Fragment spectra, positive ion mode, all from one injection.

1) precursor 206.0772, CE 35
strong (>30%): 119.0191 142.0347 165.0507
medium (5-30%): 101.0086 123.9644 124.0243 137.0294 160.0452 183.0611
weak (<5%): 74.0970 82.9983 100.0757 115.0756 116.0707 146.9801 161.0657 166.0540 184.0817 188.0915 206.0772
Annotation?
Probably not a sample metabolite as such: magnesium adduct ion, MgC8H12N3O2+. tR 289 s.

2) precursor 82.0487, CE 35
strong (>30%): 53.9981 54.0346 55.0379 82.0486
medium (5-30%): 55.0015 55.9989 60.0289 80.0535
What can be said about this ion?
Losses from the precursor: HCN to 55.0379. Formula: undetermined. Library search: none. The spectrum may be mixed. tR 290 s.

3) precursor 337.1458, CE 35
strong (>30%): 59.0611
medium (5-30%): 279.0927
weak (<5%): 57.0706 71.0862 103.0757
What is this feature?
Low-mass fragments fit 59.0611 C2H7N2+. Formula candidates: C21H22ClN2+ (score 0.24, explains 93%). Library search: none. tR 290 s.

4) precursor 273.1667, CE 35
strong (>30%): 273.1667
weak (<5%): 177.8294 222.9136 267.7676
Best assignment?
The ion is C12H26NaO5+. Another ion of the same compound would help confirm this. tR 290 s.

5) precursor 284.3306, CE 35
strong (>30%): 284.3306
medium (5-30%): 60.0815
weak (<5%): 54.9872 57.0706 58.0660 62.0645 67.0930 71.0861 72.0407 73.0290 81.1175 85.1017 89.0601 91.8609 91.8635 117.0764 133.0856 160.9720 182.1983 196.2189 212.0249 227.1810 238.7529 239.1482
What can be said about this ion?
[M]+ of C19H42N; a weak lead is cetrimonium, CCCCCCCCCCCCCCCC[N+](C)(C)C or something close to it. This scan alone may not settle the call. tR 293 s.
Candidates for C19H42N [M]+, with the chance of each: cetrimonium, CCCCCCCCCCCCCCCC[N+](C)(C)C 0.46; trimethyl(4,8,12-trimethyltridecyl)azanium, CC(C)CCCC(C)CCCC(C)CCC[N+](C)(C)C 0.08; none of these 0.46
Peak formulas, by exact mass: 57.0706 C4H9+; 58.0660 C3H8N+; 60.0815 C3H10N+; 71.0861 C5H11+; 85.1017 C6H13+ (loss of C13H29N); 284.3306 C19H42N+ (precursor)

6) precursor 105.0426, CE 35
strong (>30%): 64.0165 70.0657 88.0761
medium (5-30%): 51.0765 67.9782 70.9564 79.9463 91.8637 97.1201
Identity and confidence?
Formula: undetermined. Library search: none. tR 294 s.

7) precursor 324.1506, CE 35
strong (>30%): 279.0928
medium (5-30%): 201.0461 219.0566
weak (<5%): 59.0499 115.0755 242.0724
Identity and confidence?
Ion formula probably C20H23NOP+. tR 295 s.
Peak formulas, by exact mass: 201.0461 C12H10OP+ (loss of C8H13N); 279.0928 C18H16OP+ (loss of C2H7N)

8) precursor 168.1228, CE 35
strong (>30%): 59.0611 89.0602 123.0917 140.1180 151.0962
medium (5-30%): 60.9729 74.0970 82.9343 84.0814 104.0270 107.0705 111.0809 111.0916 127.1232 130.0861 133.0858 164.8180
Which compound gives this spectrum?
The ion is C6H18NO4+. tR 295 s.

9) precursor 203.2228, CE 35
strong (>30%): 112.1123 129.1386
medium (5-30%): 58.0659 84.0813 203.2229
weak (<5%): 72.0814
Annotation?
C10H27N4+; most likely C10H26N4 as [M+H]+. No structure assigned. Class: Organonitrogen compounds. tR 297 s.
Candidates for C10H26N4 [M+H]+, with the chance of each: Spermine, NCCCNCCCCNCCCN 0.30; none of these 0.70
Peak formulas, by exact mass: 58.0659 C3H8N+ (loss of C7H19N3); 72.0814 C4H10N+ (loss of C6H17N3); 84.0813 C5H10N+ (loss of C5H17N3); 129.1386 C7H17N2+ (loss of C3H10N2); 203.2229 C10H27N4+ (precursor)

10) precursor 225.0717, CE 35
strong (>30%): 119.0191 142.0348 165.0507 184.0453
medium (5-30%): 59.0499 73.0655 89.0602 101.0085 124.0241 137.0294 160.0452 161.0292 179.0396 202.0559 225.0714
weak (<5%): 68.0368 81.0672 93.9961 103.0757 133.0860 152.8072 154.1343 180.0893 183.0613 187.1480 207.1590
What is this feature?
Losses from the precursor: C2H4O2 to 165.0507. Low-mass fragments fit 73.0655 C4H9O+, 59.0499 C3H7O+. Formula: undetermined. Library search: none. tR 298 s.

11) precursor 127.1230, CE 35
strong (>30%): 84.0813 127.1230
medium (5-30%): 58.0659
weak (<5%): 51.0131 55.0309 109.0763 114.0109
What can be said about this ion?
C7H15N2+; most likely C7H14N2 as [M+H]+. No structure assigned. tR 298 s.
Peak formulas, by exact mass: 58.0659 C3H8N+ (loss of C4H7N); 84.0813 C5H10N+ (loss of C2H5N); 127.1230 C7H15N2+ (precursor)

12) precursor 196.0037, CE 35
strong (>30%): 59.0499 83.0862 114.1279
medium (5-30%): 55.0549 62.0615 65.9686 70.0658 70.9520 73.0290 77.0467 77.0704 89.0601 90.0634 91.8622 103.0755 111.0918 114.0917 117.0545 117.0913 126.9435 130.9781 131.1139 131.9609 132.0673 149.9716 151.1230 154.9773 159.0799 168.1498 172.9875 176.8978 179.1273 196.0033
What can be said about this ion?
Formula: undetermined. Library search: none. tR 299 s.

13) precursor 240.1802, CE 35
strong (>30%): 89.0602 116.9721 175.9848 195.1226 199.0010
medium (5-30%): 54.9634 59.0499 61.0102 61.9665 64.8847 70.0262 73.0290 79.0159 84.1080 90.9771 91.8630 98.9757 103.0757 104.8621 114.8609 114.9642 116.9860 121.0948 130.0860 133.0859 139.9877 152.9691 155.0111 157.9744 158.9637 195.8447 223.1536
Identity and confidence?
C10H26NO5+; most likely C10H22O5 as [M+NH4]+. No structure assigned. Some main peaks are unassigned, so the spectrum may be mixed. tR 299 s.

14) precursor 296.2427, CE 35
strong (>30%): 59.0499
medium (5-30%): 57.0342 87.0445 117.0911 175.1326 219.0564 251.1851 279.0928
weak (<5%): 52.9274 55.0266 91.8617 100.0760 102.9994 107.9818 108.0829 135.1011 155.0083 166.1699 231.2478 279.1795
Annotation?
Ion formula probably C14H34NO5+. tR 300 s.
Candidates for C14H30O5 [M+NH4]+, with the chance of each: CCOCC(C)OCC(C)OCC(C)OCC(C)O 0.27; 2-[2-[2-(2-ethoxypropoxy)propoxy]propoxy]propan-1-ol, CCOC(C)COC(C)COC(C)COC(C)CO 0.08; CCOCCCOCCCOCCCOCCCO (in silico) 0.03; none of these 0.62
Peak formulas, by exact mass: 57.0342 C3H5O+; 59.0499 C3H7O+; 87.0445 C4H7O2+; 117.0911 C6H13O2+ (loss of C8H21NO3); 251.1851 C12H27O5+ (loss of C2H7N)

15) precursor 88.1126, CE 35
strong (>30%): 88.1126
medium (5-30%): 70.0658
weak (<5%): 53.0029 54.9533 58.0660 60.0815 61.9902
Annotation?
C5H14N+; most likely C5H13N as [M+H]+. No structure assigned. The spectrum may be mixed. tR 300 s.

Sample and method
MS platform: Thermo Q Exactive Orbitrap
Run type: blank
Study: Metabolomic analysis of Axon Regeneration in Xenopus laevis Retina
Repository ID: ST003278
